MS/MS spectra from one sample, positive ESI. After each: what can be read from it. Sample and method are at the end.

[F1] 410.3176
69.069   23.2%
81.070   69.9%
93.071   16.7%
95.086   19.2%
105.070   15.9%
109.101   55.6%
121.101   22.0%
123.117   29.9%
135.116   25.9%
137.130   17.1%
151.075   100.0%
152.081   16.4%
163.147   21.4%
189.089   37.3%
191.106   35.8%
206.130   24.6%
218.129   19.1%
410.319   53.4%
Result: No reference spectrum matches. No formula scored well. Small ions: 135.116 C10H15+, 123.117 C9H15+, 121.101 C9H13+, 109.101 C8H13+, 105.070 C8H9+, 95.086 C7H11+, 81.070 C6H9+, 69.069 C5H9+.

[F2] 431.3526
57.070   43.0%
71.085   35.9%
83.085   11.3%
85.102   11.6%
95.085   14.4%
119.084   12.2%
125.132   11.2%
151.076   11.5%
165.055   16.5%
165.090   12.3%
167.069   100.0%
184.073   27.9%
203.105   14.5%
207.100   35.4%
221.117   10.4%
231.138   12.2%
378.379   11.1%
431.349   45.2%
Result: Likely formula C28H46O3 ([M+H]+, ion C28H47O3+). Confidence 0.75.
Candidates for C28H46O3 [M+H]+, with the chance of each: 0.13 CC(=CCC1=C(O)C(C)=C(C)C(=O)C1=O)CCCC(C)CCCC(C)CCCC(C)C | 0.05 Cc1c(O)cc2c(c1C=O)OC(C)(CCCC(C)CCCC(C)CCCC(C)C)CC2 | 0.04 Cc1c(O)cc2c(c1C)OC(C)(CCCC(C)CCCC(C)CCCC(C)C)CC2=O | 0.78 none of these
Peak formulas, by exact mass: m/z 431.349 C28H47O3+ precursor | m/z 231.138 C15H19O2+ | m/z 221.117 C13H17O3+ | m/z 207.100 C12H15O3+ | m/z 167.069 C9H11O3+ | m/z 165.090 C10H13O2+ | m/z 165.055 C9H9O3+ | m/z 151.076 C9H11O2+ | m/z 125.132 C9H17+ | m/z 95.085 C7H11+ | m/z 85.102 C6H13+ | m/z 83.085 C6H11+ | m/z 71.085 C5H11+ | m/z 57.070 C4H9+

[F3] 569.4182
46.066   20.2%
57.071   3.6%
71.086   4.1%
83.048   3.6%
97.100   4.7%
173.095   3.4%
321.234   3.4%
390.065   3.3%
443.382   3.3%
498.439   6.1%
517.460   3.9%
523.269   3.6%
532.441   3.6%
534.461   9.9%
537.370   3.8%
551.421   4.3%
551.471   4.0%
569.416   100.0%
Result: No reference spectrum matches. No formula scored well. Small ions: 71.086 C5H11+.

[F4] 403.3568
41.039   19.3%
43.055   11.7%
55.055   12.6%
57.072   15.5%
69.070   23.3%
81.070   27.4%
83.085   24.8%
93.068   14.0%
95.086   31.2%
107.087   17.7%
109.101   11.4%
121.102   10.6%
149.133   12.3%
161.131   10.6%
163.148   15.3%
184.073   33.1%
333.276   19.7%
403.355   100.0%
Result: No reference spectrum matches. No formula scored well. Small ions: 163.148 C12H19+, 109.101 C8H13+, 95.086 C7H11+, 83.085 C6H11+, 81.070 C6H9+, 69.070 C5H9+, 41.039 C3H5+.

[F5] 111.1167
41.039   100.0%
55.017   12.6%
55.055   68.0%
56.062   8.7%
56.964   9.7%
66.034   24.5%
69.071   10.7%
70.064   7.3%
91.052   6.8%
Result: Ion formula probably C8H15+. The call may need more than this one scan. Confidence 0.84.
Peak formulas, by exact mass: m/z 55.055 C4H7+ (loss of C4H8) | m/z 41.039 C3H5+ (loss of C5H10)

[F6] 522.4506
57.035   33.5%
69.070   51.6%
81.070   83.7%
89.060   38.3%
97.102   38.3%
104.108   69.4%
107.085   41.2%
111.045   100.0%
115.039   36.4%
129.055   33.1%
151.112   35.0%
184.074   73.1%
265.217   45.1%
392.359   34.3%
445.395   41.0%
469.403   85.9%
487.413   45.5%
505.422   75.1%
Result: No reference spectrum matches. No formula scored well. Precursor loses NH3 to 505.422, H2O + NH3 to 487.413. Small ions: 151.112 C10H15O+, 115.039 C5H7O3+, 81.070 C6H9+, 69.070 C5H9+.

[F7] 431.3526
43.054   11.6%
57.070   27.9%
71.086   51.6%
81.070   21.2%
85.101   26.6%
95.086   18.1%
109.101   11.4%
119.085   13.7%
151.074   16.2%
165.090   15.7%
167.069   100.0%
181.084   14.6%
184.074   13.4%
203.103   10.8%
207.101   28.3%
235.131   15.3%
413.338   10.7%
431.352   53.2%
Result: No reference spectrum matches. No formula scored well. Small ions: 109.101 C8H13+, 85.101 C6H13+, 81.070 C6H9+, 71.086 C5H11+, 43.054 C3H7+.

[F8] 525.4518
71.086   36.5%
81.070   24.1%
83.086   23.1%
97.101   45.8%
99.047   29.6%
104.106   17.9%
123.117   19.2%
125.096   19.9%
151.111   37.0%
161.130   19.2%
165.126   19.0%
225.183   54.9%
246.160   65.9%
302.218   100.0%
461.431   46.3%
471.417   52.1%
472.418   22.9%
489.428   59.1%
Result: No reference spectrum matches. No formula scored well. Small ions: 151.111 C10H15O+, 125.096 C8H13O+, 123.117 C9H15+, 97.101 C7H13+, 83.086 C6H11+, 81.070 C6H9+, 71.086 C5H11+.

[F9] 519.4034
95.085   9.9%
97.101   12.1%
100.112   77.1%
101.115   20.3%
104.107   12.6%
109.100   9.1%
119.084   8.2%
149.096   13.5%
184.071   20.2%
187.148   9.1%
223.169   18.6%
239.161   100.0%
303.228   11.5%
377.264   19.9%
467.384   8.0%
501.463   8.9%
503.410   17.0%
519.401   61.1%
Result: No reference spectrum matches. No formula scored well. Small ions: 149.096 C10H13O+, 104.107 C5H14NO+, 100.112 C6H14N+, 97.101 C7H13+, 95.085 C7H11+.

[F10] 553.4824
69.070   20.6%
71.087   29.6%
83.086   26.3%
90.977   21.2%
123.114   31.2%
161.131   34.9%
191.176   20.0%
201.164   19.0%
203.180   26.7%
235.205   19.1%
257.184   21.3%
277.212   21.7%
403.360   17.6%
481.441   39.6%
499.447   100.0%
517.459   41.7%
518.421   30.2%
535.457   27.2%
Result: Ion formula probably C34H65O5+.

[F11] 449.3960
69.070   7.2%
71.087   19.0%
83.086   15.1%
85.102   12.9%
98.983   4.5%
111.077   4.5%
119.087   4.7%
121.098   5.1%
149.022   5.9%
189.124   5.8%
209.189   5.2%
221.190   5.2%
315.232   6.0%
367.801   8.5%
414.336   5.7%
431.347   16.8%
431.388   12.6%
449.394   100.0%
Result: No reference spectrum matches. No formula scored well.

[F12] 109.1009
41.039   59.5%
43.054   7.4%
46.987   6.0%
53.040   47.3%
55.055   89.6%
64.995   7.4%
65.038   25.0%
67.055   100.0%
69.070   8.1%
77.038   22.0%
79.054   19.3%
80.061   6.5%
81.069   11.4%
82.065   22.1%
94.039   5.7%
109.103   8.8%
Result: The ion at 55.055 would be the monomer if this is a proton-bound dimer. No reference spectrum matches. No formula scored well. Precursor loses C2H4 to 81.069, C5H8 to 41.039. Small ions: 81.069 C6H9+, 79.054 C6H7+, 69.070 C5H9+, 65.038 C5H5+, 43.054 C3H7+, 41.039 C3H5+.

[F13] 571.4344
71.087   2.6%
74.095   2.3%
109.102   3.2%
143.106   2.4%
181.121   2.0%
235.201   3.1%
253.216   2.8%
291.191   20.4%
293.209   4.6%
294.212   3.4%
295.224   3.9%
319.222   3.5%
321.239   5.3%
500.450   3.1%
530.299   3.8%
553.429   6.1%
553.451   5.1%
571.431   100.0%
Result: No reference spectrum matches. No formula scored well. Small ions: 143.106 C8H15O2+.

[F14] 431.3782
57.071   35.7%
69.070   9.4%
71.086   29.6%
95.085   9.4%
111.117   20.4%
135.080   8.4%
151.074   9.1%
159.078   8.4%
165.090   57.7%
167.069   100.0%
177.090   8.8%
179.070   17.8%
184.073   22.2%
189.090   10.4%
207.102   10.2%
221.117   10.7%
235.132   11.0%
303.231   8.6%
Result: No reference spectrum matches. No formula scored well. Small ions: 135.080 C9H11O+, 111.117 C8H15+, 71.086 C5H11+, 69.070 C5H9+.

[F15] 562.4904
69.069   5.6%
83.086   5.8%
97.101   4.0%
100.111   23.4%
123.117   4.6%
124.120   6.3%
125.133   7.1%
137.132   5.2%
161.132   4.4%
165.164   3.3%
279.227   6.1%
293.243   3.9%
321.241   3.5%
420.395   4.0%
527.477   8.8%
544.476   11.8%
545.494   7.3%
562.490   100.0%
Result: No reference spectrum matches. No formula scored well. Small ions: 165.164 C12H21+, 161.132 C12H17+, 125.133 C9H17+, 123.117 C9H15+, 97.101 C7H13+, 83.086 C6H11+.

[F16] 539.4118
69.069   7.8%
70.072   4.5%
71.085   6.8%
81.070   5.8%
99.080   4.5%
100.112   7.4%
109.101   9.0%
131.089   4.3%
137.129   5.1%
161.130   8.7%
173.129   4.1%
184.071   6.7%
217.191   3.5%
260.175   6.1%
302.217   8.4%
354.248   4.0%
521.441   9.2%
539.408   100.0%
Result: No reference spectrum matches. No formula scored well. Small ions: 109.101 C8H13+, 100.112 C6H14N+, 99.080 C6H11O+, 81.070 C6H9+.

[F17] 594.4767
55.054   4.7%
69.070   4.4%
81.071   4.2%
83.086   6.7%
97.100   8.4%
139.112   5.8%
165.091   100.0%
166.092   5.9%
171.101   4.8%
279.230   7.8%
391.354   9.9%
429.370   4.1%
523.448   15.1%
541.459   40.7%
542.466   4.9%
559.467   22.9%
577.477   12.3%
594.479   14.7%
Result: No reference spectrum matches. No formula scored well. Small ions: 165.091 C10H13O2+, 139.112 C9H15O+.

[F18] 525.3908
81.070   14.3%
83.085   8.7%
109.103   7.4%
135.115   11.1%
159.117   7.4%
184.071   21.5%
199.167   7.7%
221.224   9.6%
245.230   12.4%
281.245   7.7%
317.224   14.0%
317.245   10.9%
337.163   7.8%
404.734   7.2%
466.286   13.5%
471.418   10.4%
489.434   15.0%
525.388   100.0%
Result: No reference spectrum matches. No formula scored well. Small ions: 83.085 C6H11+, 81.070 C6H9+.

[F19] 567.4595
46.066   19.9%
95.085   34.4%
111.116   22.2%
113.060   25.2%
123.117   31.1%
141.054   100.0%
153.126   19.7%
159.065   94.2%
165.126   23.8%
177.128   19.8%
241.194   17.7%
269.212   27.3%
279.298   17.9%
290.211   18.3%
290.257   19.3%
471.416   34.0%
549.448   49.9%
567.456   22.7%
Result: Ion formula probably C32H64NaO6+. This scan alone may not settle the call. Confidence 0.79.
Peak formulas, by exact mass: m/z 567.456 C32H64NaO6+ precursor | m/z 549.448 C32H62NaO5+ (loss of H2O) | m/z 269.212 C16H29O3+ | m/z 241.194 C18H25+ | m/z 177.128 C12H17O+ | m/z 165.126 C11H17O+ | m/z 159.065 C7H11O4+ | m/z 141.054 C7H9O3+ | m/z 123.117 C9H15+ | m/z 113.060 C6H9O2+ | m/z 111.116 C8H15+ | m/z 95.085 C7H11+

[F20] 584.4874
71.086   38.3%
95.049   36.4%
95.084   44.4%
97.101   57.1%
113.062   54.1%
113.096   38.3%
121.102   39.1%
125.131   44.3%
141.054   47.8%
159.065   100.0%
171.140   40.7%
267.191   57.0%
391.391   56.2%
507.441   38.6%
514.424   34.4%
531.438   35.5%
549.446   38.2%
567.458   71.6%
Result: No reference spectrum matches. No formula scored well. Small ions: 159.065 C7H11O4+, 141.054 C7H9O3+, 113.096 C7H13O+, 97.101 C7H13+, 95.049 C6H7O+.

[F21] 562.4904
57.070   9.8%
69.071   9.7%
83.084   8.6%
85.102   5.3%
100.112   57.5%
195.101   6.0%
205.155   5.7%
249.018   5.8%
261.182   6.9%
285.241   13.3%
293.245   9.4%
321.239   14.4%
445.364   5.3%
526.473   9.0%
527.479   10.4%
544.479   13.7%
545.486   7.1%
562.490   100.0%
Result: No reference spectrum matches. No formula scored well. Precursor loses H2O to 544.479. Small ions: 100.112 C6H14N+, 57.070 C4H9+.

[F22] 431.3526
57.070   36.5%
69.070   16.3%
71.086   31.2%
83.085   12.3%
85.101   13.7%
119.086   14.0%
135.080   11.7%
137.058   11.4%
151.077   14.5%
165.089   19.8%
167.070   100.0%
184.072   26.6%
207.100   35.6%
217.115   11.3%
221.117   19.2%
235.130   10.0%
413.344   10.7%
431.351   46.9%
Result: Likely formula C28H46O3 ([M+H]+, ion C28H47O3+). Confidence 0.72.
Candidates for C28H46O3 [M+H]+, with the chance of each: 0.25 CC(=CCC1=C(O)C(C)=C(C)C(=O)C1=O)CCCC(C)CCCC(C)CCCC(C)C | 0.19 CC1=C(C)C2=C(CCC(C)(CCCC(C)CCCC(C)CCCC(C)C)O2)C(=O)C1=O | 0.03 2-hexadecyl-2,7,8-trimethyl-3,4-dihydrochromene-5,6-dione, CCCCCCCCCCCCCCCCC1(C)CCC2=C(O1)C(C)=C(C)C(=O)C2=O | 0.53 none of these
Peak formulas, by exact mass: m/z 431.351 C28H47O3+ precursor | m/z 221.117 C13H17O3+ | m/z 167.070 C9H11O3+ | m/z 135.080 C9H11O+ | m/z 119.086 C9H11+ | m/z 85.101 C6H13+ | m/z 83.085 C6H11+ | m/z 71.086 C5H11+ | m/z 69.070 C5H9+ | m/z 57.070 C4H9+

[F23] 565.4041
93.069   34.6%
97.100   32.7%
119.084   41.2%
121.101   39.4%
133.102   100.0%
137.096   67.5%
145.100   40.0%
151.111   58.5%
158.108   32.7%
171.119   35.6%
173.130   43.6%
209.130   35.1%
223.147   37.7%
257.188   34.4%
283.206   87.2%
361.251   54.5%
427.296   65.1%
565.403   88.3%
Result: Ion formula probably C40H53O2+.

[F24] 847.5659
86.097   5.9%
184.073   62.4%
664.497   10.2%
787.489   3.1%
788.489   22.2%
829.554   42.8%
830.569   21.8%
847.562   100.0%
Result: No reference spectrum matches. No formula scored well. Precursor loses H2O to 829.554. Small ions: 86.097 C5H12N+.

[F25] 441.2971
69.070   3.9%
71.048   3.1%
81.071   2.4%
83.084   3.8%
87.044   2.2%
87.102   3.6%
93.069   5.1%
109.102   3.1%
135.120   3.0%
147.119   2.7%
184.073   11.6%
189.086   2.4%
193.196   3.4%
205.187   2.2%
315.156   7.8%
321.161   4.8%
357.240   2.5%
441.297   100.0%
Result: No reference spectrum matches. No formula scored well. Small ions: 87.044 C4H7O2+, 69.070 C5H9+.

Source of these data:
Sample origin: Homo sapiens
Instrument: 6545 Q-TOF LC/MS
Project: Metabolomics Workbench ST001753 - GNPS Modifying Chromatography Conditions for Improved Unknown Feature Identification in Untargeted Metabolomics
